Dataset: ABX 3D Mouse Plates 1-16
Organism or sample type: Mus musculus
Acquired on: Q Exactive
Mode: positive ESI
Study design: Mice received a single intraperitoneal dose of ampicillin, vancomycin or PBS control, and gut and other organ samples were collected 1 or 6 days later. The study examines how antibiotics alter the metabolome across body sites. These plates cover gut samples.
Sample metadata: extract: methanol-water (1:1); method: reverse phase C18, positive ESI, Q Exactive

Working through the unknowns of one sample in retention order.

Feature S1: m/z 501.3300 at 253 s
{"mz_array": [337.2526, 290.1834, 289.1798, 191.1067, 175.0755, 152.0789, 151.0755, 148.0040, 147.0766, 141.0182, 130.0500, 129.0656, 128.0179, 126.0220], "intensity_array": [14, 21, 48, 36, 14, 17, 100, 17, 15, 15, 15, 11, 12, 11], "ann": ["C24H33O+", "", "C18H25O3+", "C12H15O2+", "C11H11O2+", "", "C9H11O2+", "", "C5H11N2O3+", "C6H5O4+", "C5H8NO3+", "C5H9N2O2+", "", ""]}
Interpretation: [M+H-2H2O]+ of C29H48N2O7; a weak lead is Gln-CA, CC(CCC(=O)NC(CCC(N)=O)C(=O)O)C1CCC2C3C(O)CC4CC(O)CCC4(C)C3CC(O)C12C or something close to it. This scan alone may not settle the call.
Possible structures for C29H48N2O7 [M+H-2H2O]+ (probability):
- Gln-CA, CC(CCC(=O)NC(CCC(N)=O)C(=O)O)C1CCC2C3C(O)CC4CC(O)CCC4(C)C3CC(O)C12C, p=37%
- something else, p=63%

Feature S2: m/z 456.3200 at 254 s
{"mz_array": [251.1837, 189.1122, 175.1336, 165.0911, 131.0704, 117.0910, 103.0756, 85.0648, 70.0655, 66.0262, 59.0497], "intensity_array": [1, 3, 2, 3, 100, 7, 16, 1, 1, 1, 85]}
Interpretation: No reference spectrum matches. Formula: undetermined. By mass alone: 131.0704 C6H11O3+, 103.0756 C5H11O2+, 59.0497 C3H7O+.

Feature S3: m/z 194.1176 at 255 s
{"mz_array": [194.1182, 179.0858, 178.0782, 136.0481, 135.0441, 107.0491, 95.0861, 81.0702, 58.0656], "intensity_array": [100, 7, 1, 2, 75, 4, 1, 1, 21], "ann": ["C11H16NO2+ (precursor)", "", "", "", "C8H7O2+ (C3H9N lost)", "C7H7O+ (C4H9NO lost)", "", "", "C3H8N+"]}
Interpretation: Tentatively (4-carboxyphenyl)methyl-trimethylazanium, C[N+](C)(C)Cc1ccc(C(=O)O)cc1 (C11H16NO2, [M]+).
Possible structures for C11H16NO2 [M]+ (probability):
- (4-carboxyphenyl)methyl-trimethylazanium, C[N+](C)(C)Cc1ccc(C(=O)O)cc1, p=57%
- (3-carboxyphenyl)methyl-trimethylazanium, C[N+](C)(C)Cc1cccc(C(=O)O)c1, p=6%
- something else, p=37%

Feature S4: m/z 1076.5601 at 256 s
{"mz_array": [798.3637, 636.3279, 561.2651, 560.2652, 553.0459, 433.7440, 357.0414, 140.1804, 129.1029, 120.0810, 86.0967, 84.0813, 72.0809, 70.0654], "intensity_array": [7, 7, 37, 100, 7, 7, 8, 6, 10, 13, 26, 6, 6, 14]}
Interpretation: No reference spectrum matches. Formula: undetermined. By mass alone: 129.1029 C6H13N2O+, 120.0810 C8H10N+, 86.0967 C5H12N+, 84.0813 C5H10N+, 72.0809 C4H10N+, 70.0654 C4H8N+. Commonly read as 86.0967 (leucine or isoleucine immonium), though other structures fit.

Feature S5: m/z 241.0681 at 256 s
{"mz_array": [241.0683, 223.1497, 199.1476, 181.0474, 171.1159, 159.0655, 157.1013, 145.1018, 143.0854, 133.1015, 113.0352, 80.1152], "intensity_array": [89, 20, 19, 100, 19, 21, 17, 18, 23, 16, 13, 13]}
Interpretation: Tentatively triacetin, CC(=O)OCC(COC(C)=O)OC(C)=O (C9H14O6, [M+Na]+).

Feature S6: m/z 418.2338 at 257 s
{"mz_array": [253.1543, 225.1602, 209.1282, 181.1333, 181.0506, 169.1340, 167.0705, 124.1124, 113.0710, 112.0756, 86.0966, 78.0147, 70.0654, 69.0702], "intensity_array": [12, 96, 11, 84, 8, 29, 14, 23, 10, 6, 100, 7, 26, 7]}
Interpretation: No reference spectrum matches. Candidate ion formulas, none certain: C22H32N3O5+, score 0.57. Top candidate: [M+H]+ of C22H31N3O5. If C22H32N3O5+: fragments: 253.1543 C13H21N2O3+, 225.1602 C12H21N2O2+, 209.1282 C11H17N2O2+, 181.1333 C10H17N2O+, 181.0506 C9H9O4+, 169.1340 C9H17N2O+, 167.0705 C9H11O3+, 124.1124 C8H14N+, 113.0710 C5H9N2O+, 112.0756 C6H10NO+, 86.0966 C5H12N+, 70.0654 C4H8N+, 69.0702 C5H9+.

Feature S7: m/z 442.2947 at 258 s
{"mz_array": [442.2957, 337.2528, 319.2426, 265.1539, 227.1433, 213.1642, 209.1326, 178.0584, 177.0547, 159.1170, 145.0286, 107.0855, 106.0500, 60.0448], "intensity_array": [36, 78, 39, 20, 19, 21, 35, 27, 100, 14, 25, 15, 92, 24], "ann": ["C27H40NO4+ (precursor)", "C24H33O+", "C24H31+", "", "C16H19O+", "C16H21+", "C16H17+", "", "C10H9O3+", "C12H15+", "C9H5O2+", "C8H11+", "C3H8NO3+", "C2H6NO+"]}
Interpretation: C27H40NO4+; most likely C27H43NO6 as [M+H-2H2O]+. No structure assigned.

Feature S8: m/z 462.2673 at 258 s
{"mz_array": [462.2675, 337.2526, 319.2421, 227.1787, 227.1434, 213.1639, 209.1326, 208.0640, 199.1483, 185.1328, 159.1170, 145.1012, 126.0220, 107.0856], "intensity_array": [51, 64, 39, 13, 30, 18, 37, 22, 22, 12, 20, 13, 100, 11], "ann": ["C26H40NO4S+ (precursor)", "C24H33O+", "C24H31+", "C17H23+", "C16H19O+", "C16H21+", "C16H17+", "C7H14NO4S+", "C15H19+", "C14H17+", "C12H15+", "C11H13+", "C2H8NO3S+", "C8H11+"]}
Interpretation: Tentative composition C26H40NO4S+.

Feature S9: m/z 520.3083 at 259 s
{"mz_array": [520.3149, 502.2551, 484.2509, 456.3082, 395.2971, 395.2527, 377.2850, 367.3009, 269.1911, 253.1949, 148.0041, 126.0220, 95.0857, 81.0702], "intensity_array": [14, 9, 9, 6, 5, 13, 9, 6, 8, 10, 100, 19, 7, 6], "ann": ["", "", "", "C26H43NNaO4+ (CH4OS lost)", "", "", "C22H42NaOS+", "", "", "C19H25+", "", "C2H8NO3S+", "C7H11+", "C6H9+"]}
Interpretation: Tentative composition C27H47NNaO5S+. This scan alone may not settle the call.

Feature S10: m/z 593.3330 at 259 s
{"mz_array": [593.3365, 468.2482, 391.0525, 345.1760, 344.1725, 343.1656, 316.0866, 301.1089, 191.2210, 123.8939, 86.0965, 84.0813, 70.0651], "intensity_array": [11, 11, 8, 10, 100, 61, 8, 13, 8, 8, 19, 8, 12], "ann": ["C33H45N4O6+ (precursor)", "C26H34N3O5+", "", "", "C19H24N2O4+•", "C19H23N2O4+", "", "", "", "", "C5H12N+", "C5H10N+", "C4H8N+"]}
Interpretation: C33H45N4O6+; most likely C33H44N4O6 as [M+H]+. No structure assigned.
Possible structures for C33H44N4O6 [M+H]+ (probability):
- CCC1=C(C)C(Cc2[nH]c(C=C3N=C(CC4NC(=O)C(C)C4CC)C(C)=C3CCC(=O)O)c(CCC(=O)O)c2C)NC1=O (in silico), p=16%
- something else, p=84%

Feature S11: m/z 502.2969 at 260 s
{"mz_array": [502.2976, 377.2843, 321.2579, 267.2121, 213.1650, 209.1327, 185.1324, 175.1487, 159.1170, 148.0041, 128.0177, 126.0219, 86.0965, 81.0701], "intensity_array": [20, 16, 9, 7, 8, 8, 9, 9, 21, 100, 9, 17, 9, 10], "ann": ["C27H45NNaO4S+ (precursor)", "C22H42NaOS+", "", "", "C16H21+", "", "C14H17+", "C13H19+", "C12H15+", "C2H7NNaO3S+", "", "C2H8NO3S+", "C5H12N+", "C6H9+"]}
Interpretation: Tentative composition C27H45NNaO4S+. This ion alone may not settle the call.

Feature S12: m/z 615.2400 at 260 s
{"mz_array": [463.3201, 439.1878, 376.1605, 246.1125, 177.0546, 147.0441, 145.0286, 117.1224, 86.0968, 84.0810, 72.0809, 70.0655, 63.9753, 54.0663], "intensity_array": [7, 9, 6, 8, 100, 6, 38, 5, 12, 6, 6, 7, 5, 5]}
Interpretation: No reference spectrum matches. Candidate ion formulas, none certain: C27H39N2O14+, score 0.54. If C27H39N2O14+: fragment formulas: 439.1878 C24H27N2O6+, 376.1605 C16H26NO9+, 246.1125 C14H16NO3+, 177.0546 C10H9O3+, 147.0441 C9H7O2+, 145.0286 C9H5O2+, 86.0968 C5H12N+, 84.0810 C5H10N+, 72.0809 C4H10N+, 70.0655 C4H8N+.

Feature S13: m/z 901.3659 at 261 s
{"mz_array": [681.0558, 136.0758, 129.1023, 120.0809, 110.0714, 102.0550, 101.0711, 86.0966, 84.0809, 84.0447, 74.0604, 72.0810, 70.0656, 56.0500], "intensity_array": [6, 20, 53, 43, 8, 8, 6, 100, 59, 34, 6, 23, 43, 6], "ann": ["", "C8H10NO+", "C6H13N2O+", "C8H10N+", "C5H8N3+", "C4H8NO2+", "C4H9N2O+", "C5H12N+", "C5H10N+", "C4H6NO+", "C3H8NO+", "C4H10N+", "C4H8N+", "C3H6N+"]}
Interpretation: Tentative composition C48H54N4NaO12+. This ion alone may not settle the call.

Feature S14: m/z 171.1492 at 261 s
{"mz_array": [171.1494, 156.0937, 148.9775, 143.0858, 130.9662, 129.0697, 107.9506, 97.1013, 93.0575, 92.0496, 89.0711, 83.0857, 72.0447, 55.0548], "intensity_array": [96, 19, 20, 10, 11, 7, 3, 7, 7, 3, 100, 26, 65, 11], "ann": ["C9H19N2O+ (precursor)", "", "", "", "", "", "", "C7H13+ (C2H6N2O lost)", "", "", "C3H9N2O+ (C6H10 lost)", "C6H11+ (C3H8N2O lost)", "C3H6NO+ (C6H13N lost)", "C4H7+"]}
Interpretation: Tentatively 3-Cyclohexyl-1,1-dimethylurea, CN(C)C(=O)NC1CCCCC1 (C9H18N2O, [M+H]+).
Possible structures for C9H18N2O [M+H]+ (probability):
- 3-Cyclohexyl-1,1-dimethylurea, CN(C)C(=O)NC1CCCCC1, p=54%
- something else, p=46%

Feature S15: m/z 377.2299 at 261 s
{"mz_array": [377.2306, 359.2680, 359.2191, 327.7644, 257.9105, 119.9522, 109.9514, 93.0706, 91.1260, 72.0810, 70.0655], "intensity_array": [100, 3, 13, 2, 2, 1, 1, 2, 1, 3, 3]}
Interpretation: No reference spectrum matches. Candidate ion formulas, none certain: C17H33N2O7+, score 0.45. Neutral losses: H2O to 359.2191. By mass alone: 93.0706 C7H9+, 72.0810 C4H10N+, 70.0655 C4H8N+. Commonly read as 70.0655 (proline immonium), though other structures fit.
